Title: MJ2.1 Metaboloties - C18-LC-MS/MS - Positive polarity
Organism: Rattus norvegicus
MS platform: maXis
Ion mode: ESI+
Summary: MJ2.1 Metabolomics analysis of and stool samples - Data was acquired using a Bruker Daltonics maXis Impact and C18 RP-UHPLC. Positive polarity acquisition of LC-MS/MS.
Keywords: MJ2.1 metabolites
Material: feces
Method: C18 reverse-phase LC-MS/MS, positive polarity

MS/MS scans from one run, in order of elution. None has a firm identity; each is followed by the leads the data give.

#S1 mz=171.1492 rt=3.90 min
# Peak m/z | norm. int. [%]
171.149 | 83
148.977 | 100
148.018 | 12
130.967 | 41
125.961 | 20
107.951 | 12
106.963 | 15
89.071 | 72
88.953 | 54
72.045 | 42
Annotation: Best ion formula, uncertain: C9H19N2O+. Much of the strong signal is not assigned to this ion.

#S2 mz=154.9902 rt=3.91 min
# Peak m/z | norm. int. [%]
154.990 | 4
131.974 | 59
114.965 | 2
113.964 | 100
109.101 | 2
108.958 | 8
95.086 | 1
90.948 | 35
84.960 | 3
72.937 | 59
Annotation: Reads as inorganic or metal-containing ion. Confidence 0.80.

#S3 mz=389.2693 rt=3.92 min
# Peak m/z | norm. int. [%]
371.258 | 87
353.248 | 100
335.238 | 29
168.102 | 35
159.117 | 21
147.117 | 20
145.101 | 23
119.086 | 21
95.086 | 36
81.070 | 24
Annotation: [M+H-2H2O]+ of C24H40O6; probably CC(CCC(=O)O)C1CCC2C3C(O)C(O)C4CC(O)CCC4(C)C3CC(O)C12C or a near isomer. Confidence 0.81.
Possible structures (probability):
3beta,7alpha,12alpha-Trihydroxychol-5-en-24-oic Acid, CC(CCC(=O)O)C1CCC2C3C(O)C=C4CC(O)CCC4(C)C3CC(O)C12C as [M+H-H2O]+ (11%)
CC(CCC(=O)O)C1CCC2C3C(O)C(O)C4CC(O)CCC4(C)C3CC(O)C12C as [M+H-2H2O]+ (5%)
CC(CCC(=O)O)C1CCC2C3C(=O)C(O)C4CC(O)CCC4(C)C3CCC12C as [M+H-H2O]+ (4%)
something else (80%)
Assigned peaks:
m/z 81.070 C6H9+
m/z 95.086 C7H11+
m/z 119.086 C9H11+
m/z 145.101 C11H13+
m/z 147.117 C11H15+
m/z 159.117 C12H15+
m/z 335.238 C24H31O+ (3 H2O lost)
m/z 353.248 C24H33O2+ (2 H2O lost)
m/z 371.258 C24H35O3+ (H2O lost)

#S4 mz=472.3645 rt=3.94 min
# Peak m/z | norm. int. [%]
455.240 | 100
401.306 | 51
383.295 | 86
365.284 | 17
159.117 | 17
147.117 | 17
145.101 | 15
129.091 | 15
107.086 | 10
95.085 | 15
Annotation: Likely formula C26H46O6 ([M+NH4]+, ion C26H50NO6+). Class: Steroids and steroid derivatives. Confidence 0.95.
Assigned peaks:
m/z 95.085 C7H11+
m/z 107.086 C8H11+
m/z 129.091 C7H13O2+
m/z 145.101 C11H13+
m/z 147.117 C11H15+
m/z 159.117 C12H15+
m/z 383.295 C26H39O2+ (H11NO4 lost)
m/z 401.306 C26H41O3+ (H9NO3 lost)

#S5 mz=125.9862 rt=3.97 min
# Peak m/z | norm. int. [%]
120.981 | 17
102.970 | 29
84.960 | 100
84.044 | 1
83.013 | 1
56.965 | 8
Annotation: Likely calcium adduct ion: CaC3H4NO2+. Confidence 0.65.

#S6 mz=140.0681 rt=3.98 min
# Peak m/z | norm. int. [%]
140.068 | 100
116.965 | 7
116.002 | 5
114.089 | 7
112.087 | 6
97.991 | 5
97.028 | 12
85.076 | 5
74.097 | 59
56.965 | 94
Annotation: Formula: undetermined. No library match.

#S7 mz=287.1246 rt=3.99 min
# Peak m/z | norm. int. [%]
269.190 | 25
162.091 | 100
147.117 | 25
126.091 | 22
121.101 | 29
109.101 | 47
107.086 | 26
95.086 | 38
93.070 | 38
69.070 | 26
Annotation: Likely formula C15H20O4 ([M+Na]+, ion C15H20NaO4+). This scan alone may not settle the call. Confidence 0.70.
Assigned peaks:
m/z 69.070 C5H9+
m/z 93.070 C7H9+
m/z 95.086 C7H11+
m/z 107.086 C8H11+
m/z 109.101 C8H13+
m/z 121.101 C9H13+
m/z 147.117 C11H15+

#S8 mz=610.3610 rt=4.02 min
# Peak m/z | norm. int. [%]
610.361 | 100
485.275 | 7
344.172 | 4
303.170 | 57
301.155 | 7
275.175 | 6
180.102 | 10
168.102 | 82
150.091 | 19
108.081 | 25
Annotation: Tentatively Urobilinogen, CCC1=C(C)C(Cc2[nH]c(Cc3[nH]c(CC4NC(=O)C(C)=C4CC)c(C)c3CCC(=O)O)c(CCC(=O)O)c2C)NC1=O (C33H44N4O6, [M+NH4]+). Confidence 0.68.
Possible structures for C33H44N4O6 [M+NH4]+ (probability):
Urobilinogen, CCC1=C(C)C(Cc2[nH]c(Cc3[nH]c(CC4NC(=O)C(C)=C4CC)c(C)c3CCC(=O)O)c(CCC(=O)O)c2C)NC1=O (68%)
something else (32%)
Assigned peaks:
m/z 108.081 C7H10N+
m/z 150.091 C9H12NO+
m/z 168.102 C9H14NO2+
m/z 180.102 C10H14NO2+
m/z 275.175 C16H23N2O2+
m/z 301.155 C17H21N2O3+
m/z 303.170 C17H23N2O3+
m/z 344.172 C17H22N5O3+
m/z 485.275 C26H37N4O5+
m/z 610.361 C33H48N5O6+ precursor

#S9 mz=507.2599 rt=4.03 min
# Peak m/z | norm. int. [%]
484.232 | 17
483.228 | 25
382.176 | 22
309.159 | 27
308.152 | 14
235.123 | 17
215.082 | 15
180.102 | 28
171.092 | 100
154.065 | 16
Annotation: Best ion formula, uncertain: C28H35N4O5+. Confidence 0.54.
Assigned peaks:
m/z 154.065 C11H8N+
m/z 171.092 C11H11N2+
m/z 180.102 C10H14NO2+
m/z 215.082 C12H11N2O2+
m/z 235.123 C16H15N2+
m/z 308.152 C19H20N2O2+•
m/z 309.159 C19H21N2O2+
m/z 382.176 C21H24N3O4+

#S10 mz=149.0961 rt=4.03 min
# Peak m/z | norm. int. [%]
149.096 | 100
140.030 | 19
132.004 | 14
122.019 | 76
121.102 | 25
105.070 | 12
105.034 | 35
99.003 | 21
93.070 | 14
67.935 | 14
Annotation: Composition C10H13O+; not identified further.

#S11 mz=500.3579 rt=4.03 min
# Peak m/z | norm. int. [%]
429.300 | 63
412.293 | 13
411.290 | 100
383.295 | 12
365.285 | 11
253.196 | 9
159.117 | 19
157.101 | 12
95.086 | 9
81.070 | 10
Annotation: Tentatively CC(CCC(=O)C(O)C(O)CO)C1CCC2C3C(O)CC4CC(O)CCC4(C)C3CC(O)C12C or a related isomer (C27H46O7, [M+NH4]+). Class: Steroids and steroid derivatives. Confidence 0.50.
Assigned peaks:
m/z 81.070 C6H9+
m/z 95.086 C7H11+
m/z 157.101 C12H13+
m/z 159.117 C12H15+
m/z 253.196 C19H25+
m/z 365.285 C26H37O+
m/z 383.295 C26H39O2+
m/z 411.290 C27H39O3+ (H11NO4 lost)
m/z 429.300 C27H41O4+ (H9NO3 lost)

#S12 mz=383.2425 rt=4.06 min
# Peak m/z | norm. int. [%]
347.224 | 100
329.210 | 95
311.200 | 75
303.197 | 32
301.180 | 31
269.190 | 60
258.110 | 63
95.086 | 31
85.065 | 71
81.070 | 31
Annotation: Losses from the precursor: 3 H2O to 329.210. Fragments with one fitting formula: 95.086 C7H11+, 85.065 C5H9O+, 81.070 C6H9+. Formula: undetermined. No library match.

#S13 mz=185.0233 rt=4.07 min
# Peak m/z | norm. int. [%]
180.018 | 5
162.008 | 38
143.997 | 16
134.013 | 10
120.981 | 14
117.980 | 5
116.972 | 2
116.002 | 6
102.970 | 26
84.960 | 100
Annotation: Likely calcium adduct ion: CaC5H9N2O3+. Confidence 0.93.

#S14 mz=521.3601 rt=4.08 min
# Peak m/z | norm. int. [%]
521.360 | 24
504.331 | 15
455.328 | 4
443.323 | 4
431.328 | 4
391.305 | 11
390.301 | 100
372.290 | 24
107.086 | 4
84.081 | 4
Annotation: Best ion formula, uncertain: C29H49N2O6+. This scan alone may not settle the call. Confidence 0.60.
Assigned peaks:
m/z 107.086 C8H11+
m/z 372.290 C24H38NO2+
m/z 390.301 C24H40NO3+
m/z 431.328 C26H43N2O3+ (C3H6O3 lost)
m/z 504.331 C29H46NO6+ (NH3 lost)
m/z 521.360 C29H49N2O6+ precursor

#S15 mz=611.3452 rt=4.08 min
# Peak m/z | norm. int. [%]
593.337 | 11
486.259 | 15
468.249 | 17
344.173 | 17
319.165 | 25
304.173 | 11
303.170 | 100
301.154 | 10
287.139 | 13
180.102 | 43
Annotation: Likely formula C33H46N4O7 ([M+H]+, ion C33H47N4O7+). Confidence 0.88.
Assigned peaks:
m/z 180.102 C10H14NO2+
m/z 287.139 C16H19N2O3+
m/z 301.154 C17H21N2O3+
m/z 303.170 C17H23N2O3+
m/z 319.165 C17H23N2O4+
m/z 344.173 C19H24N2O4+•
m/z 468.249 C26H34N3O5+
m/z 486.259 C26H36N3O6+
m/z 593.337 C33H45N4O6+ (H2O lost)

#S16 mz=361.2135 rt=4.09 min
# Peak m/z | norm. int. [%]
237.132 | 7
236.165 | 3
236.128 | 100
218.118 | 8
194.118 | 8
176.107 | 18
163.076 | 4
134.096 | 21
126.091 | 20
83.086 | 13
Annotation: Best ion formula, uncertain: C20H29N2O4+. This scan alone may not settle the call. Confidence 0.75.
Assigned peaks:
m/z 83.086 C6H11+
m/z 126.091 C7H12NO+
m/z 134.096 C9H12N+
m/z 163.076 C10H11O2+
m/z 176.107 C11H14NO+
m/z 194.118 C11H16NO2+
m/z 218.118 C13H16NO2+
m/z 236.128 C13H18NO3+

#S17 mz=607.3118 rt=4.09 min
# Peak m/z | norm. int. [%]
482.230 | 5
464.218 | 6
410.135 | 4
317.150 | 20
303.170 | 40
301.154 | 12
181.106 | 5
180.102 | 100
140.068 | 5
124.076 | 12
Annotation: Likely formula C33H42N4O7 ([M+H]+, ion C33H43N4O7+). Confidence 0.89.
Assigned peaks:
m/z 124.076 C7H10NO+
m/z 180.102 C10H14NO2+
m/z 301.154 C17H21N2O3+
m/z 303.170 C17H23N2O3+
m/z 317.150 C17H21N2O4+
m/z 410.135 C21H20N3O6+
m/z 464.218 C26H30N3O5+

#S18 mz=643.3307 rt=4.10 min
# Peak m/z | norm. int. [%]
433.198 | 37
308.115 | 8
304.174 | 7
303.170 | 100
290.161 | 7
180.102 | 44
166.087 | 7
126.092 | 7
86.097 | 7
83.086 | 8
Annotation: Best ion formula, uncertain: C33H47N4O9+. This scan alone may not settle the call. Confidence 0.73.
Assigned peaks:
m/z 83.086 C6H11+
m/z 86.097 C5H12N+
m/z 126.092 C7H12NO+
m/z 166.087 C9H12NO2+
m/z 180.102 C10H14NO2+
m/z 290.161 C13H24NO6+
m/z 303.170 C17H23N2O3+
m/z 433.198 C22H29N2O7+

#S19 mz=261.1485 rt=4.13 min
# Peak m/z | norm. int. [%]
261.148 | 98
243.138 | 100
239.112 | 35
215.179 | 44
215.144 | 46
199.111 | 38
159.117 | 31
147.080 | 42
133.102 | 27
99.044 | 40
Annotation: Likely formula C16H20O3 ([M+H]+, ion C16H21O3+). Confidence 0.79.
Possible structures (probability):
CC(O)C=CC1C=CC(=O)C1=CCCCCCC(=O)O as [M+H-H2O]+ (6%)
CC=CCC1C=CC(=O)C1=CCC1CCCC(=O)O1 as [M+H]+ (5%)
something else (89%)
Assigned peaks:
m/z 99.044 C5H7O2+
m/z 133.102 C10H13+
m/z 147.080 C10H11O+
m/z 159.117 C12H15+
m/z 199.111 C14H15O+ (C2H6O2 lost)
m/z 215.144 C15H19O+ (CH2O2 lost)
m/z 243.138 C16H19O2+ (H2O lost)
m/z 261.148 C16H21O3+ precursor

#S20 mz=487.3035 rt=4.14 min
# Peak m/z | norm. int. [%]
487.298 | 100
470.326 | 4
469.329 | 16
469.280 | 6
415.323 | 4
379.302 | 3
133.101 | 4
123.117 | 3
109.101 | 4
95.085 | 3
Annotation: Fragments with one fitting formula: 133.101 C10H13+, 123.117 C9H15+, 109.101 C8H13+, 95.085 C7H11+. Formula: undetermined. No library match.

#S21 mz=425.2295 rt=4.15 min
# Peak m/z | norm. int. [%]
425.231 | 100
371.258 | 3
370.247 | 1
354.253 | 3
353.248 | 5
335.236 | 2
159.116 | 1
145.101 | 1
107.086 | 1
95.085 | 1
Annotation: Tentatively Dehydrocholic acid, CC(CCC(=O)O)C1CCC2C3C(=O)CC4CC(=O)CCC4(C)C3CC(=O)C12C or a related isomer (C24H34O5, [M+Na]+). Confidence 0.58.
Possible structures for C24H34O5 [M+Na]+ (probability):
Dehydrocholic acid, CC(CCC(=O)O)C1CCC2C3C(=O)CC4CC(=O)CCC4(C)C3CC(=O)C12C (11%)
Telocinobufagin, CC12CCC(O)CC1(O)CCC1C2CCC2(C)C(c3ccc(=O)oc3)CCC12O (8%)
Gamabufotalin, CC12CCC(O)CC1CCC1C2C(O)CC2(C)C(c3ccc(=O)oc3)CCC12O (8%)
12alpha-hydroxybufalin, CC12CCC(O)CC1CCC1C2CC(O)C2(C)C(c3ccc(=O)oc3)CCC12O (6%)
Bufogenin B, CC12CCC(O)CC1CCC1C2CCC2(C)C(c3ccc(=O)oc3)C(O)CC12O (5%)
something else (62%)
Assigned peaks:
m/z 95.085 C7H11+
m/z 107.086 C8H11+
m/z 145.101 C11H13+
m/z 159.116 C12H15+
m/z 425.231 C24H34NaO5+ precursor

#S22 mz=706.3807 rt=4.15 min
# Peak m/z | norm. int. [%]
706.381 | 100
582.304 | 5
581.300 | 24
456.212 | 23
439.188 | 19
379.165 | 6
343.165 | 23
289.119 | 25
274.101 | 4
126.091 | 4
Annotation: Formula: undetermined. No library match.

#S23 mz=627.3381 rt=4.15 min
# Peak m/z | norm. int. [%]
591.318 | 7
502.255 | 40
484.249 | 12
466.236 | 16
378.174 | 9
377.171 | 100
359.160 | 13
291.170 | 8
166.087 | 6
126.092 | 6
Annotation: Best ion formula, uncertain: C33H47N4O8+. Confidence 0.63.
Assigned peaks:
m/z 126.092 C7H12NO+
m/z 166.087 C9H12NO2+
m/z 291.170 C16H23N2O3+
m/z 359.160 C19H23N2O5+
m/z 377.171 C19H25N2O6+
m/z 484.249 C31H34NO4+
m/z 502.255 C26H36N3O7+
m/z 591.318 C33H43N4O6+ (2 H2O lost)

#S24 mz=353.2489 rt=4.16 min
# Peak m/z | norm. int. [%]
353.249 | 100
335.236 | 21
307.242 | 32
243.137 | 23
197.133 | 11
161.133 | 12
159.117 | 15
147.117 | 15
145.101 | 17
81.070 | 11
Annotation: Best ion formula, uncertain: C24H33O2+. Possibly formed in the source. Confidence 0.78.
Assigned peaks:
m/z 81.070 C6H9+
m/z 145.101 C11H13+
m/z 147.117 C11H15+
m/z 159.117 C12H15+
m/z 161.133 C12H17+
m/z 197.133 C15H17+
m/z 243.137 C16H19O2+
m/z 307.242 C23H31+ (CH2O2 lost)
m/z 335.236 C24H31O+ (H2O lost)
m/z 353.249 C24H33O2+ precursor

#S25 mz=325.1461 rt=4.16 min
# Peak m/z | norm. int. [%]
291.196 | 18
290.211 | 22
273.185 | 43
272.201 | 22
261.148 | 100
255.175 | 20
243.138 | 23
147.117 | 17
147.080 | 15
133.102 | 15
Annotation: Fragments with one fitting formula: 147.117 C11H15+, 133.102 C10H13+. Formula: undetermined. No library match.

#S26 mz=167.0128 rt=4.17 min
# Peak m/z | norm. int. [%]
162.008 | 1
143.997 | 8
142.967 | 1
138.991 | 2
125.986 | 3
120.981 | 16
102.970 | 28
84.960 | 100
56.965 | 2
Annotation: Reads as inorganic or metal-containing ion. Confidence 0.80.

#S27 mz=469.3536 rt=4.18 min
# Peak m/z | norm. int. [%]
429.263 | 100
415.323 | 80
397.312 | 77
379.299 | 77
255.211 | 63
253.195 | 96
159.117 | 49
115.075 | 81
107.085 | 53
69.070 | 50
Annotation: Likely formula C27H48O6 ([M+H]+, ion C27H49O6+). Confidence 0.93.
Assigned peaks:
m/z 69.070 C5H9+
m/z 107.085 C8H11+
m/z 115.075 C6H11O2+
m/z 159.117 C12H15+
m/z 253.195 C19H25+
m/z 255.211 C19H27+
m/z 379.299 C27H39O+ (H10O5 lost)
m/z 397.312 C27H41O2+ (H8O4 lost)
m/z 415.323 C27H43O3+ (3 H2O lost)

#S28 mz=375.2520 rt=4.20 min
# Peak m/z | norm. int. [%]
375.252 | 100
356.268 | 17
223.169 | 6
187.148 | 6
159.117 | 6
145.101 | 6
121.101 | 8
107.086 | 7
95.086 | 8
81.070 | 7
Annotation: Likely formula C23H34O4 ([M+H]+, ion C23H35O4+). Confidence 0.80.
Possible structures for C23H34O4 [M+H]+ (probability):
CC(=O)OC1=CCC2C3CCC4CC(OC(C)=O)CCC4(C)C3CCC12C (25%)
something else (75%)
Assigned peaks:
m/z 81.070 C6H9+
m/z 95.086 C7H11+
m/z 107.086 C8H11+
m/z 121.101 C9H13+
m/z 145.101 C11H13+
m/z 159.117 C12H15+
m/z 187.148 C14H19+
m/z 223.169 C14H23O2+
m/z 375.252 C23H35O4+ precursor

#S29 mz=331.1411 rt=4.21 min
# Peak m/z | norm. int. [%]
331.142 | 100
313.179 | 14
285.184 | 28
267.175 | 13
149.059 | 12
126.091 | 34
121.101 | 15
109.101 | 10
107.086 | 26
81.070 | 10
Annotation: Fragments with one fitting formula: 126.091 C7H12NO+, 121.101 C9H13+, 109.101 C8H13+, 107.086 C8H11+, 81.070 C6H9+. Formula: undetermined. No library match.

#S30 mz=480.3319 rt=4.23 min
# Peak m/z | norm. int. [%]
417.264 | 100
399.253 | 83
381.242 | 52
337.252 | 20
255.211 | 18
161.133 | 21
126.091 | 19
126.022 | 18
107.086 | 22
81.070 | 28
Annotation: Likely formula C27H42O6 ([M+NH4]+, ion C27H46NO6+). Confidence 0.81.
Assigned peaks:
m/z 81.070 C6H9+
m/z 107.086 C8H11+
m/z 161.133 C12H17+
m/z 255.211 C19H27+
m/z 337.252 C24H33O+
m/z 381.242 C25H33O3+ (C2H13NO3 lost)
m/z 399.253 C25H35O4+ (C2H11NO2 lost)
m/z 417.264 C25H37O5+ (C2H9NO lost)

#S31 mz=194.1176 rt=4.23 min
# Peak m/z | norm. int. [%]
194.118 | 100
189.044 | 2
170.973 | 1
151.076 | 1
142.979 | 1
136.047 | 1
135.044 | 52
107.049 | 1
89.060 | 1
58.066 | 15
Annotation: Tentatively (4-carboxyphenyl)methyl-trimethylazanium, C[N+](C)(C)Cc1ccc(C(=O)O)cc1 (C11H16NO2, [M]+). Confidence 0.57.
Possible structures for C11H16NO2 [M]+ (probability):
(4-carboxyphenyl)methyl-trimethylazanium, C[N+](C)(C)Cc1ccc(C(=O)O)cc1 (57%)
(3-carboxyphenyl)methyl-trimethylazanium, C[N+](C)(C)Cc1cccc(C(=O)O)c1 (6%)
something else (37%)
Assigned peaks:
m/z 58.066 C3H8N+
m/z 135.044 C8H7O2+ (C3H9N lost)
m/z 194.118 C11H16NO2+ precursor

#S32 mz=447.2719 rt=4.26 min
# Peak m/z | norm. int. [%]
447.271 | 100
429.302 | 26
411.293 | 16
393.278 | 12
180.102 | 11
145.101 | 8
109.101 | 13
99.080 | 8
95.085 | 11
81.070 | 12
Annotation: Likely formula C24H40O6 ([M+Na]+, ion C24H40NaO6+). Class: Steroids and steroid derivatives. Confidence 0.89.
Assigned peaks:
m/z 81.070 C6H9+
m/z 95.085 C7H11+
m/z 99.080 C6H11O+
m/z 109.101 C8H13+
m/z 145.101 C11H13+
m/z 447.271 C24H40NaO6+ precursor

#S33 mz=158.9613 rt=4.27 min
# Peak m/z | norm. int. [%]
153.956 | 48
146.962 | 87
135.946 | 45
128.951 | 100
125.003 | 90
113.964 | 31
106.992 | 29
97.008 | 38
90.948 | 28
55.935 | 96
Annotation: Reads as inorganic or metal-containing ion. Confidence 0.80.

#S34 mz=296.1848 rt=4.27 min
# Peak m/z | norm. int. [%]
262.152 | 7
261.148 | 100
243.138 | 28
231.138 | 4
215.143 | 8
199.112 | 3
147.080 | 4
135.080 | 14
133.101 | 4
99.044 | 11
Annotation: Best ion formula, uncertain: C16H26NO4+. Confidence 0.52.
Assigned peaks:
m/z 99.044 C5H7O2+
m/z 135.080 C9H11O+
m/z 147.080 C10H11O+
m/z 215.143 C15H19O+ (CH7NO3 lost)
m/z 231.138 C15H19O2+ (CH7NO2 lost)
m/z 243.138 C16H19O2+ (2 H2O + NH3 lost)
m/z 261.148 C16H21O3+ (H2O + NH3 lost)
